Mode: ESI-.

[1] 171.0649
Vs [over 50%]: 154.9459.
Best ion formula, uncertain: C8H11O4-. May be an in-source fragment. Some main peaks are unassigned, so the spectrum may be mixed. The spectrum may be mixed. RT 173 s. Collision energy 35.

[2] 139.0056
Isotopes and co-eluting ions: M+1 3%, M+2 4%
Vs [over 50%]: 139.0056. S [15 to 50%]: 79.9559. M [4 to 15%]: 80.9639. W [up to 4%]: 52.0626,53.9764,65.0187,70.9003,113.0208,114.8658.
Likely inorganic or metal-containing ion. (p = 0.65). RT 186 s. Collision energy 35.

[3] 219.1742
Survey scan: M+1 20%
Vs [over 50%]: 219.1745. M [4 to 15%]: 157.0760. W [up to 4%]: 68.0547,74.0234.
Best ion formula, uncertain: C15H23O-. RT 251 s. Collision energy 35.

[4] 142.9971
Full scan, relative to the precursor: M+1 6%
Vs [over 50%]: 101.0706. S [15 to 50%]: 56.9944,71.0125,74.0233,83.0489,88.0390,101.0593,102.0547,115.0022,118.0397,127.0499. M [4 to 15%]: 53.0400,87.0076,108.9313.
Losses from the precursor: CO to 115.0022. Formula: undetermined. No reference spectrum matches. RT 299 s. Collision energy 35.

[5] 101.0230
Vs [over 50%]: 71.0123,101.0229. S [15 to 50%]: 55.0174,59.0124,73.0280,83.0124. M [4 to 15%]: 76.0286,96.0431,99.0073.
Losses from the precursor: H2O to 83.0124, CO to 73.0280, CH2O to 71.0123. Formula: undetermined. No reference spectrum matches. The spectrum may be mixed. RT 413 s. Collision energy 35.

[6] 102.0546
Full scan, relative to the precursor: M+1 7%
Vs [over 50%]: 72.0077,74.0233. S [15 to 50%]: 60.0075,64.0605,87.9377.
Losses from the precursor: C2H4 to 74.0233, C3H6 to 60.0075. Formula: undetermined. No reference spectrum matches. RT 491 s. Collision energy 35.

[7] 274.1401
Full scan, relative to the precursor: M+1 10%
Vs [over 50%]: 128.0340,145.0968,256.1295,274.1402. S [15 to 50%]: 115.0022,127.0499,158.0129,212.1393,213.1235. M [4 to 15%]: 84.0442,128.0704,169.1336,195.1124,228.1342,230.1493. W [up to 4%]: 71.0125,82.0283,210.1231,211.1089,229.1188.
Best ion formula, uncertain: C11H20N3O5-. This spectrum alone may not be enough to confirm it. RT 546 s. Collision energy 35.

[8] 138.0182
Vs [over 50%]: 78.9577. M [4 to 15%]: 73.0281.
Likely inorganic or metal-containing ion. (p = 0.65). RT 635 s. Collision energy 35.

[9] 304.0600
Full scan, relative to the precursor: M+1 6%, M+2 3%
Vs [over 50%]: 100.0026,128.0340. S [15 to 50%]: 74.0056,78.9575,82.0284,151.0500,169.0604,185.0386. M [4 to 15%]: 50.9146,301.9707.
Formula: undetermined. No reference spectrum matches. RT 685 s. Collision energy 40.

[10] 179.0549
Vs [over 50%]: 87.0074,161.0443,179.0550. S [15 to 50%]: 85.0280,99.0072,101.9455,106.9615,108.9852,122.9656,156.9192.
Likely formula C6H12O6 ([M-H]-, ion C6H11O6-). RT 708 s. Collision energy 35.

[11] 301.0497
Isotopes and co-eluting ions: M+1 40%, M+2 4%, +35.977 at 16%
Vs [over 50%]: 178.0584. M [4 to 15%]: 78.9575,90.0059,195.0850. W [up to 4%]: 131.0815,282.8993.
Formula: undetermined. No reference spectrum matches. RT 742 s. Collision energy 40.

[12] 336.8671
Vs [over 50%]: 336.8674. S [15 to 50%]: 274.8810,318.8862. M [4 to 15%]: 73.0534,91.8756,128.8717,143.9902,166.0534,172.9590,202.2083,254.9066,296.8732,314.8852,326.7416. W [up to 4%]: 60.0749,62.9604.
Likely inorganic or metal-containing ion. (p = 0.80). RT 858 s. Collision energy 35.

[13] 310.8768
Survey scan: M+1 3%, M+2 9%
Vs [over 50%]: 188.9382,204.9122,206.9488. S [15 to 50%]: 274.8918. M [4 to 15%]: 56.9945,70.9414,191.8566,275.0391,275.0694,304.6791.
Likely inorganic or metal-containing ion. (p = 0.80). RT 868 s. Collision energy 35.

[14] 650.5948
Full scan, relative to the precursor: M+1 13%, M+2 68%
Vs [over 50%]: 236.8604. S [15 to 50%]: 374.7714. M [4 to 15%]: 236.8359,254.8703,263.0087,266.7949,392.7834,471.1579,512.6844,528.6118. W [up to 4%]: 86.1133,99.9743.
Likely inorganic or metal-containing ion. (p = 0.80). RT 965 s. Collision energy 35.

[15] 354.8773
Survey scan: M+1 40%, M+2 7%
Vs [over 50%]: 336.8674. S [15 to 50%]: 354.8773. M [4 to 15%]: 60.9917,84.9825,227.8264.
Likely inorganic or metal-containing ion. (p = 0.65). RT 1020 s. Collision energy 35.

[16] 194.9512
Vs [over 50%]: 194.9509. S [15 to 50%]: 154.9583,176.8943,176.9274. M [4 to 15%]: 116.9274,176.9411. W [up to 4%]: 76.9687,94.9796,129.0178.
Likely inorganic or metal-containing ion. (p = 0.80) The spectrum may be mixed. RT 1106 s. Collision energy 35.

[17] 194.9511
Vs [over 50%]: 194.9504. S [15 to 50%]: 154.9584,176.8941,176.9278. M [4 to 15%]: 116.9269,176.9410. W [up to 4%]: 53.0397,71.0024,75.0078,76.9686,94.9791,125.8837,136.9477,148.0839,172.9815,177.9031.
Likely inorganic or metal-containing ion. (p = 0.80) The spectrum may be mixed. RT 1283 s. Collision energy 35.

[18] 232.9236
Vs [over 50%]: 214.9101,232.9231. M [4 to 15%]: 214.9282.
Likely inorganic or metal-containing ion. (p = 0.65). RT 1379 s. Collision energy 35.

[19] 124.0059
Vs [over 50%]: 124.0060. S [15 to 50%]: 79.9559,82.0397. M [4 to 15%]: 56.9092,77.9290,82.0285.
Likely inorganic or metal-containing ion. (p = 0.65) The spectrum may be mixed. RT 1512 s. Collision energy 35.

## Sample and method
Organism: Mus musculus
MS platform: Thermo Q Exactive Orbitrap
Genotype: wild type
Method: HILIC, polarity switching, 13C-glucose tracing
Material: placenta
Sample: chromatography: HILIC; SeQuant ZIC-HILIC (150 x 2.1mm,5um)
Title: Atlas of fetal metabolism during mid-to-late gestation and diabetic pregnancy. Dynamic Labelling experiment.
